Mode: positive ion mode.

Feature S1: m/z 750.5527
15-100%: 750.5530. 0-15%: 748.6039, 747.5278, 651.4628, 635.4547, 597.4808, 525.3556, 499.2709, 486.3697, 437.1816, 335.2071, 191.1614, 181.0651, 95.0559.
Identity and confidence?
Ion formula probably C43H76NO9+. A better scan would help confirm this. Retention 7.2 min.

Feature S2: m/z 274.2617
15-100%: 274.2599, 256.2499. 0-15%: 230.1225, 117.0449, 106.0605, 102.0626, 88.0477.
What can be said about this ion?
Mass differences fit H2O to 256.2499. Retention 7.2 min.

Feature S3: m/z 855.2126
15-100%: 855.2120 [precursor], 356.0620. 0-15%: 430.0852, 429.0842 [C12H22NaO15+], 373.0923 [C19H17O8+], 372.0971 [C21H17NaO5+•], 371.0978 [C16H19O10+], 361.0170 [C14H10NaO10+], 359.0184, 358.0570, 357.0602 [C18H13O8+], 355.0585, 341.0112 [C11H10NaO11+], 300.0472 [C12H12O9+•].
What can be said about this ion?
Ion formula probably C42H40NaO18+. Confidence 0.84. Retention 7.7 min.

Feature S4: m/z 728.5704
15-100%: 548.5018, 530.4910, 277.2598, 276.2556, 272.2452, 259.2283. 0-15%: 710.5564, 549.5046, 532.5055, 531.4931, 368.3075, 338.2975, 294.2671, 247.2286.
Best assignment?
Ion formula probably C41H78NO9+. A better scan would help confirm this. Retention 7.1 min.

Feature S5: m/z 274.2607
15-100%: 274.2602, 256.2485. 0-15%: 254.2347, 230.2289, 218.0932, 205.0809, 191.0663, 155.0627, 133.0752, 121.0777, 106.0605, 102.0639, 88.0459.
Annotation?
Mass differences fit H2O to 256.2485. Retention 7.5 min.

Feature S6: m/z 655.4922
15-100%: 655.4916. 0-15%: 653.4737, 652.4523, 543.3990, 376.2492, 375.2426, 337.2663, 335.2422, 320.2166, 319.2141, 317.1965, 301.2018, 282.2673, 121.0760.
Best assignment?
Small ions: 121.0760 C7H9N2+. Retention 7.3 min.

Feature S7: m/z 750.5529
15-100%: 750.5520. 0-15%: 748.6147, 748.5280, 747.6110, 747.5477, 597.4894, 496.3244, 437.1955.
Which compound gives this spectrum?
Ion formula probably C41H77NNaO9+. A better scan would help confirm this. Retention 7.1 min.

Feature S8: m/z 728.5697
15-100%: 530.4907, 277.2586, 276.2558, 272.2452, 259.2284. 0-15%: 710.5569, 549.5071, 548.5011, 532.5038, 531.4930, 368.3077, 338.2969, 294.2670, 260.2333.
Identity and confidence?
Ion formula probably C41H78NO9+. A better scan would help confirm this. Retention 7.1 min.

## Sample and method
Source: Cortinarius flexipes
MS platform: impact HD
Extract: methanol
Material: mushroom fruiting body tissue
Setting: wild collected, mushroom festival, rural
Dataset: Mount Pisgah Mushrooms 2019 Samples
Keywords: Mushrooms, Mount Pisgah
Repository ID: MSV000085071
